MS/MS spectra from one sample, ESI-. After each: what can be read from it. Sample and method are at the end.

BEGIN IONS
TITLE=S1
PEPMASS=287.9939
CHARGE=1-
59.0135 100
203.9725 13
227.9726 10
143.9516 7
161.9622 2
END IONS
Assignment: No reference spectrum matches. Formula candidates: C8H6N3O7S-, score 0.13; C8H8N3O5P2-, score 0.09. Low-mass fragments fit 59.0135 C2H3O2-. Retention time: 0.4 min. CE 35.

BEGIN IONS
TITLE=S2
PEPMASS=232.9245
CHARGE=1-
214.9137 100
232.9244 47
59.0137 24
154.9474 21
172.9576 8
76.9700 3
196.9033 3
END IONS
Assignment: Reads as inorganic or metal-containing ion. Retention time: 0.4 min. CE 35.

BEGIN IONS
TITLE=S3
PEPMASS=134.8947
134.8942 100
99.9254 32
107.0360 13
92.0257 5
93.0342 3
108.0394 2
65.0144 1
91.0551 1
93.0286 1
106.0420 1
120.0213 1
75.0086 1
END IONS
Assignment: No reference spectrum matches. No confident formula. Retention time: 0.4 min. CE 35.

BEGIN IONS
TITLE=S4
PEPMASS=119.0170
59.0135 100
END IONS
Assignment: Likely formula C4H8O2S ([M-H]-, ion C4H7O2S-). The spectrum may be mixed. Retention time: 0.4 min. CE 35.
Candidates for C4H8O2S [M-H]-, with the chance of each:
3-(Methylthio)propionic acid, CSCCC(=O)O: 0.21
2-sulfanylethyl acetate, CC(=O)OCCS: 0.03
other: 0.76
Peak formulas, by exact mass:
m/z 59.0135 C2H3O2- loss of C2H4S

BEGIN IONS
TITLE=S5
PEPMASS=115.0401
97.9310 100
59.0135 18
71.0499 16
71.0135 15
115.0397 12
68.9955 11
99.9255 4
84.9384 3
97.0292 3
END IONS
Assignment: The ion is C5H7O3-. The spectrum may be mixed. Retention time: 0.4 min. CE 35.

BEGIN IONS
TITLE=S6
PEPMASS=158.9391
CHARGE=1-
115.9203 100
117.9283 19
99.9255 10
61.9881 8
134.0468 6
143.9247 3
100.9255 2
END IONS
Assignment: Reads as inorganic or metal-containing ion. Retention time: 0.4 min. CE 35.

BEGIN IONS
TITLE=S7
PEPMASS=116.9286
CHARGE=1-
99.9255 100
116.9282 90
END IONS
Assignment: Reads as inorganic or metal-containing ion. A better scan would help confirm this. Retention time: 0.4 min. CE 35.

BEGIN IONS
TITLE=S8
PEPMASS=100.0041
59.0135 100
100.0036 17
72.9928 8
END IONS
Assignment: Likely formula C3H3NO3 ([M-H]-, ion C3H2NO3-). Much of the strong signal is not assigned to this ion. Retention time: 0.4 min. CE 35.

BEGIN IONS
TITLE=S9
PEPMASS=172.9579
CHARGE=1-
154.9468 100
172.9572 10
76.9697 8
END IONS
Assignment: Reads as inorganic or metal-containing ion. Retention time: 0.4 min. CE 35.

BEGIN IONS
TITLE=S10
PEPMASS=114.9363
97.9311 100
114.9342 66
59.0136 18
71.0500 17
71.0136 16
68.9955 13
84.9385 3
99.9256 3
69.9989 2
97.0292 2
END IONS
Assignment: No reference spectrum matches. No confident formula. The spectrum may be mixed. Retention time: 0.4 min. CE 35.

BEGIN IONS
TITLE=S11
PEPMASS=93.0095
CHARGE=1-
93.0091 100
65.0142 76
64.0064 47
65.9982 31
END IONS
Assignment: Tentatively 2-(hydroxymethylidene)propanedinitrile, N#CC(C#N)=CO (C4H2N2O, [M-H]-). Retention time: 0.4 min. CE 35.
Candidates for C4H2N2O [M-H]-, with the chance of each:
2-(hydroxymethylidene)propanedinitrile, N#CC(C#N)=CO: 0.52
other: 0.48
Peak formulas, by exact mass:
m/z 93.0091 precursor
m/z 65.9982 C3NO- loss of HCN
m/z 65.0142 C3HN2- loss of CO
m/z 64.0064 C3N2-•

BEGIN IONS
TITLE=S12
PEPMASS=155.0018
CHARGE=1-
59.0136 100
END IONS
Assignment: Best ion formula, uncertain: C3H7O5S-. This spectrum alone may not be enough to confirm it. Retention time: 0.4 min. CE 35.
Candidates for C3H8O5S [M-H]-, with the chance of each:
LLQ, O=S(=O)(O)CC(O)CO: 0.45
2,2-dihydroxypropane-1-sulfonic acid, CC(O)(O)CS(=O)(=O)O: 0.03
other: 0.52
Peak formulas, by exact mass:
m/z 59.0136 C2H3O2- loss of CH4O3S

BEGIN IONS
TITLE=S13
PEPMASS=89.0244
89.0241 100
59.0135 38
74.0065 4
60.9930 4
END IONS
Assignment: Likely formula C3H6O3 ([M-H]-, ion C3H5O3-). Retention time: 0.4 min. CE 35.
Candidates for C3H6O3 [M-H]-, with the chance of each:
3-hydroxypropionic acid, O=C(O)CCO: 0.14
oxetane-2,2-diol, OC1(O)CCO1: 0.11
Methoxyacetic acid, COCC(=O)O: 0.07
2-methyloxirane-2,3-diol, CC1(O)OC1O: 0.07
2-(hydroxymethyl)oxiran-2-ol, OCC1(O)CO1: 0.06
other: 0.55
Peak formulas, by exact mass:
m/z 89.0241 precursor
m/z 60.9930 CHO3- loss of C2H4
m/z 59.0135 C2H3O2- loss of CH2O

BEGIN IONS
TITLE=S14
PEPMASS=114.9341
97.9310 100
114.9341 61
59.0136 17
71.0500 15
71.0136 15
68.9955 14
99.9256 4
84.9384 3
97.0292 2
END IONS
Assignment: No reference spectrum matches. No confident formula. The spectrum may be mixed. Retention time: 0.5 min. CE 35.

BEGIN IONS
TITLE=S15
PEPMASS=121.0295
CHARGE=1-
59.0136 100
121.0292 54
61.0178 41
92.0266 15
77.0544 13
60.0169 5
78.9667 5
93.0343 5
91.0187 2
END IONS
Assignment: Likely formula C7H6O2 ([M-H]-, ion C7H5O2-). Retention time: 0.5 min. CE 35.

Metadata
Species: Homo sapiens
Acquired on: Thermo Orbitrap Fusion Lumos Tribrid
Preparation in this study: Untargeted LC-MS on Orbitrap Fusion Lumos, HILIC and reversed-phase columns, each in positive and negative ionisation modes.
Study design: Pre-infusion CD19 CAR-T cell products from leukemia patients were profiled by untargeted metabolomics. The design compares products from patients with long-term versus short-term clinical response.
Method: HILIC negative mode
Material: pre-infusion CD19 CAR-T cells
Clinical group: leukemia
Sample: outcome: Long term responders
Title: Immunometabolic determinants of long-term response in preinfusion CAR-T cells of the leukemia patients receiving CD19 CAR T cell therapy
